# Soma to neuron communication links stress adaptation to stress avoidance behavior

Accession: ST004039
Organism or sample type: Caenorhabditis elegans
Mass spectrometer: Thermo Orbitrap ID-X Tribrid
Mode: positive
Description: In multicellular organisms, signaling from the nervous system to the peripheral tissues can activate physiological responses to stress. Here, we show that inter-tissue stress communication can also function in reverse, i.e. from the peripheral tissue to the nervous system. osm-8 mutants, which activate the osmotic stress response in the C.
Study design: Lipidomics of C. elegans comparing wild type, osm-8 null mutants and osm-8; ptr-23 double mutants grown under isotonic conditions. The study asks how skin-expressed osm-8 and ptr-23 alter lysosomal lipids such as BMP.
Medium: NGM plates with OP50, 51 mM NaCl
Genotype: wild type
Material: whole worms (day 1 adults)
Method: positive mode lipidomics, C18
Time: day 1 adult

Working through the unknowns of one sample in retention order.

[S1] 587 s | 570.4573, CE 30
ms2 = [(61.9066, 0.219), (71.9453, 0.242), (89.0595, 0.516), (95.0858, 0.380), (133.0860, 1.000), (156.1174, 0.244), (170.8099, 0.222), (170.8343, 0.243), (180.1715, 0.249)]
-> C29H64NO9+; most likely C29H60O9 as [M+NH4]+. No structure assigned. Likely class: Organooxygen compounds. A better scan would help confirm this. The spectrum may be mixed.
Assigned peaks: 89.0595 C4H9O2+; 95.0858 C7H11+; 133.0860 C6H13O3+
Ranked candidates for C29H60O9 [M+NH4]+: CCCCCCCCCCCCCOCCOCCOCCOCCOCCOCCOCCOCCO, p=0.19; CCCCCCCCCCCCOCC(C)OCCOCCOCCOCCOCCOCCOCCO, p=0.03; CC(C)CCCCCCCCCCOCCOCCOCCOCCOCCOCCOCCOCCO, p=0.03; not listed, p=0.75

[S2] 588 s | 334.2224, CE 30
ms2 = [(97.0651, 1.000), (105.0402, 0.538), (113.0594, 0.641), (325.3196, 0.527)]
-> Composition C16H32NO6+; not identified further. A better scan would help confirm this. The spectrum may be mixed.
Assigned peaks: 97.0651 C6H9O+; 113.0594 C6H9O2+

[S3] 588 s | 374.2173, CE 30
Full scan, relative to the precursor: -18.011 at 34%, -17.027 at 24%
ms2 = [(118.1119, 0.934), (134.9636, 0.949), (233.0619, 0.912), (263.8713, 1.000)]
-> Ion formula probably C18H32NO7+. A better scan would help confirm this. Some main peaks are unassigned, so the spectrum may be mixed.

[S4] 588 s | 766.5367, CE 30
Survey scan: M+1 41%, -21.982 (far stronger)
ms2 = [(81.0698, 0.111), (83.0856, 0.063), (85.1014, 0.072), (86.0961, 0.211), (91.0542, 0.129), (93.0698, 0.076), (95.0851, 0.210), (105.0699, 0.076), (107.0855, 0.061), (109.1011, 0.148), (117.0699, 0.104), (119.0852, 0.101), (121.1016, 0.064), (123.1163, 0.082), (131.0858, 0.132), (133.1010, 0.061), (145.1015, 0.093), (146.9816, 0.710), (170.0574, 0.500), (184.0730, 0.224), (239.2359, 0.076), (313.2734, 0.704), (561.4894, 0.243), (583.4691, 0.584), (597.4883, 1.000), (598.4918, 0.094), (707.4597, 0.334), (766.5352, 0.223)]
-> Ion formula probably C41H78NNaO8P+.
Assigned peaks: 81.0698 C6H9+; 83.0856 C6H11+; 85.1014 C6H13+; 86.0961 C5H12N+; 91.0542 C7H7+; 93.0698 C7H9+; 95.0851 C7H11+; 105.0699 C8H9+; 107.0855 C8H11+; 109.1011 C8H13+; 117.0699 C9H9+; 119.0852 C9H11+; 121.1016 C9H13+; 123.1163 C9H15+; 131.0858 C10H11+; 133.1010 C10H13+; 145.1015 C11H13+; 146.9816 C2H5NaO4P+; 239.2359 C16H31O+; 313.2734 C19H37O3+; 561.4894 C39H63NO+•; 707.4597 C38H69NaO8P+ (loss of C3H9N); 766.5352 C41H78NNaO8P+ (precursor)

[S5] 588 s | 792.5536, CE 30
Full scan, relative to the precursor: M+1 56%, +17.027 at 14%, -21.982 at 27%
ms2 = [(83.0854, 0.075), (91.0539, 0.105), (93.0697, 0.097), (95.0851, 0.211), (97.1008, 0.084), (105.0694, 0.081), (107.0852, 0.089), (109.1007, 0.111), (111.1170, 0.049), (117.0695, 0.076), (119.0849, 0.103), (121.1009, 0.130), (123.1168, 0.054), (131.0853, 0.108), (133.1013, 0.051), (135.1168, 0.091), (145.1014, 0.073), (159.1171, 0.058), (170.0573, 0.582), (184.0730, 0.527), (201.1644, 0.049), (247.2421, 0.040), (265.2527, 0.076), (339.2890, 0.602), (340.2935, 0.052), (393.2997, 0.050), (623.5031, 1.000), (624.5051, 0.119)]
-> Ion formula probably C43H80NNaO8P+.
Assigned peaks: 83.0854 C6H11+; 91.0539 C7H7+; 93.0697 C7H9+; 95.0851 C7H11+; 97.1008 C7H13+; 105.0694 C8H9+; 107.0852 C8H11+; 109.1007 C8H13+; 111.1170 C8H15+; 117.0695 C9H9+; 119.0849 C9H11+; 121.1009 C9H13+; 123.1168 C9H15+; 131.0853 C10H11+; 133.1013 C10H13+; 135.1168 C10H15+; 145.1014 C11H13+; 159.1171 C12H15+; 265.2527 C18H33O+; 339.2890 C21H39O3+; 393.2997 C24H41O4+; 623.5031 C41H67O4+

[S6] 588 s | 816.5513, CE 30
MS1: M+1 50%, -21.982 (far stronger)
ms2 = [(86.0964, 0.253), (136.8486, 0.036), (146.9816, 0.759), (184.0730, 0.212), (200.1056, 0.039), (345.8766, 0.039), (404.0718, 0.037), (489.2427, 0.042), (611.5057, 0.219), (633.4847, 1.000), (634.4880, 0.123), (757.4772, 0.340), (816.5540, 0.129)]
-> C45H80NNaO8P+; most likely C45H80NO8P as [M+Na]+. No structure assigned. Likely class: Glycerophospholipids.
Assigned peaks: 86.0964 C5H12N+; 146.9816 C2H5NaO4P+; 611.5057 C43H65NO+•; 757.4772 C42H71NaO8P+ (loss of C3H9N); 816.5540 C45H80NNaO8P+ (precursor)

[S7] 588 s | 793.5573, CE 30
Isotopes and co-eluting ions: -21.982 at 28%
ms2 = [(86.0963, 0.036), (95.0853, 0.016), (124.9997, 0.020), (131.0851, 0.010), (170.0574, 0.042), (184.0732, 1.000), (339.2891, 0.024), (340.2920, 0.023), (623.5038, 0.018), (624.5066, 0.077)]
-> Tentatively PE-NMe2(18:2(9Z,12Z)/20:4(8Z,11Z,14Z,17Z)), CCC=CCC=CCC=CCC=CCCCCCCC(=O)OC(COC(=O)CCCCCCCC=CCC=CCCCCC)COP(=O)(O)OCCN(C)C or a related isomer (C45H78NO8P, [M+H]+). Likely class: Glycerophospholipids. What was isolated is the M+1 isotope of that ion.

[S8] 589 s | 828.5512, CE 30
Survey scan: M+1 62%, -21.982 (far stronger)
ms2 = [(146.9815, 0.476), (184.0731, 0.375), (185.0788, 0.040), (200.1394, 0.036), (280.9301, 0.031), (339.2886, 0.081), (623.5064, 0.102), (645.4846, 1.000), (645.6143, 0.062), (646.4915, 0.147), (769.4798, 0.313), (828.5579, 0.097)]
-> Tentatively the lipid PC 38:6 (C46H80NO8P, [M+Na]+).
Assigned peaks: 146.9815 C2H5NaO4P+; 339.2886 C21H39O3+; 646.4915 C37H70NNaO4P+; 828.5579 C46H80NNaO8P+ (precursor)

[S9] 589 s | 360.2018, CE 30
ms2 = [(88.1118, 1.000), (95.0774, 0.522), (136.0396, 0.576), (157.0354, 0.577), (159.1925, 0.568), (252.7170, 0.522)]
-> Ion formula probably C17H30NO7+. Another ion of the same compound would help confirm this. The spectrum may be mixed.

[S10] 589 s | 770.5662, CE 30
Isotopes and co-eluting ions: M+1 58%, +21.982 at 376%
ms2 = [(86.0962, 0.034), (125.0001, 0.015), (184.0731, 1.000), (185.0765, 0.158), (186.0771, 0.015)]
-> Composition C43H81NO8P+; not identified further. Likely class: Glycerophospholipids. A better scan would help confirm this.
Assigned peaks: 184.0731 C5H15NO4P+

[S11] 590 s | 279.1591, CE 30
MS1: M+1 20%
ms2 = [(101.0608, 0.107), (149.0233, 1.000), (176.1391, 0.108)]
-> C16H23O4+; most likely C16H22O4 as [M+H]+. No structure assigned. Likely class: Benzene and substituted derivatives.
Assigned peaks: 149.0233 C8H5O3+
Ranked candidates for C16H22O4 [M+H]+: Dibutyl phthalate, CCCCOC(=O)c1ccccc1C(=O)OCCCC, p=0.30; Octyl hydrogen phthalate, CCCCCCCCOC(=O)c1ccccc1C(=O)O, p=0.05; Diisobutyl phthalate, CC(C)COC(=O)c1ccccc1C(=O)OCC(C)C, p=0.05; not listed, p=0.60

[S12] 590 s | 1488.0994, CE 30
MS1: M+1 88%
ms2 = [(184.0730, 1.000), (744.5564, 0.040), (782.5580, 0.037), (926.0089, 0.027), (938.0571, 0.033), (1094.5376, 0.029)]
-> Ion formula probably C82H157N2O16P2+.
Assigned peaks: 184.0730 C5H15NO4P+

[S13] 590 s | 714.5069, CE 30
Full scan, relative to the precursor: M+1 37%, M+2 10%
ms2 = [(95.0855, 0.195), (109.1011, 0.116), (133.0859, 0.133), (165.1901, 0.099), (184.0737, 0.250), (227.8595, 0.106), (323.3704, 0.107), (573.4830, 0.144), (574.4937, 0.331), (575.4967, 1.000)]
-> Composition C39H73NO8P+; not identified further. A better scan would help confirm this.

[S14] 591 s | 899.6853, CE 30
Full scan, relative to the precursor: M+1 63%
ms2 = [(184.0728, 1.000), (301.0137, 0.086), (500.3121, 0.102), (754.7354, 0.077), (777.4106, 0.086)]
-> Tentatively the lipid PC 42:4;O (C50H92NO9P, [M+NH4]+).
Assigned peaks: 184.0728 C5H15NO4P+; 500.3121 C26H47NO6P+

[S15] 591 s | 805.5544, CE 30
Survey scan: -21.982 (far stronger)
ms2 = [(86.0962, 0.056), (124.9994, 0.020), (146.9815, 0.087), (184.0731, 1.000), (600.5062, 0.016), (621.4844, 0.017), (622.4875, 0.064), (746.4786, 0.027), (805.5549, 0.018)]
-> Composition C44H80NNaO8P+; not identified further. Likely class: Glycerophospholipids. What was isolated is the M+1 isotope of that ion.

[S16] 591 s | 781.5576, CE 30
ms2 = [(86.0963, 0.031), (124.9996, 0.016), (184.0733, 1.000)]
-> Probably PC 36:5, C44H78NO8P, as [M+H]+. What was isolated is the M+1 isotope of that ion.

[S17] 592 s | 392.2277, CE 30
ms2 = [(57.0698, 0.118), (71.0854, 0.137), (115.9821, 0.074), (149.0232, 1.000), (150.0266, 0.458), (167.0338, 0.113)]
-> Ion formula probably C18H34NO8+. Another ion of the same compound would help confirm this. The spectrum may be mixed.
Assigned peaks: 57.0698 C4H9+; 71.0854 C5H11+; 149.0232 C8H5O3+; 167.0338 C8H7O4+

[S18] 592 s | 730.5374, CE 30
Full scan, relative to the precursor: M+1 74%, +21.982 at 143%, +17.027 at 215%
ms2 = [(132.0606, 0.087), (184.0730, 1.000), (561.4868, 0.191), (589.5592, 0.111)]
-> C40H77NO8P+; most likely C40H76NO8P as [M+H]+. No structure assigned. Likely class: Glycerophospholipids.
Assigned peaks: 184.0730 C5H15NO4P+; 561.4868 C36H65O4+

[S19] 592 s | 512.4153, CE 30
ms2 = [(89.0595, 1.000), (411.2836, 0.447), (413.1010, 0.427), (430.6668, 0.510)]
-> Ion formula probably C26H58NO8+. A better scan would help confirm this.
